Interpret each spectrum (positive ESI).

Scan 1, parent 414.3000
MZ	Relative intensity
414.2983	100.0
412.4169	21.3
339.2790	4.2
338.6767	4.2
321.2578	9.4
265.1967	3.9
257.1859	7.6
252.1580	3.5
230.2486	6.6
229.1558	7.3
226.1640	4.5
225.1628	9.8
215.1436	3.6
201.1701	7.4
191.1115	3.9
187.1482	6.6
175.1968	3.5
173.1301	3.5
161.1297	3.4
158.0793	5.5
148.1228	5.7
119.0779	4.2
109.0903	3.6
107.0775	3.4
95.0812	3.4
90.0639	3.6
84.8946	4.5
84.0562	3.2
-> Best ion formula, uncertain: C26H40NO3+. Retention time: 9.0 min.

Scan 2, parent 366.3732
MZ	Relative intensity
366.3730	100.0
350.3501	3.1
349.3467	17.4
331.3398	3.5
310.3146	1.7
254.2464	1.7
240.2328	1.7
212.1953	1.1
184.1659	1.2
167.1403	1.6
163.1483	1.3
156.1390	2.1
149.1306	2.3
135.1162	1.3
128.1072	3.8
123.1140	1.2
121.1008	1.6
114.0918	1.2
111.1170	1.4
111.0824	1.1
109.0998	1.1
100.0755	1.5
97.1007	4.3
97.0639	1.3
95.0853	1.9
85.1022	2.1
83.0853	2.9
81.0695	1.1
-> Ion formula C24H48NO+; adduct and structure open. Retention time: 9.0 min.

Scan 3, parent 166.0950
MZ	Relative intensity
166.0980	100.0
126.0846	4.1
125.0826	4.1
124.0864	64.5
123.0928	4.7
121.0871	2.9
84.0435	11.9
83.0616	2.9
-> C8H12N3O+; most likely C8H11N3O as [M+H]+. No structure assigned. (p = 0.87). Retention time: 9.0 min.
Fragment ions: 166.0980 = C8H12N3O+ (precursor); 124.0864 = C6H10N3+; 84.0435 = C4H6NO+
Ranked candidates for C8H11N3O [M+H]+: CC(=O)Nc1ccc(C)c(N)n1 (in silico), p=0.08; CC(=O)Nc1cc(C)cc(N)n1 (in silico), p=0.04; CC(=O)Nc1nc(N)ccc1C (in silico), p=0.03; not listed, p=0.85

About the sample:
Organism or sample type: Homo sapiens
Acquired on: maXis impact HD
Method: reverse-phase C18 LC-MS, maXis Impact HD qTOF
Material: stool (fecal swab)
Extract: 90% ethanol-water
Data set: American Gut Phase 1 - Metabolomics
Keywords: human, stool, fecal, metabolome
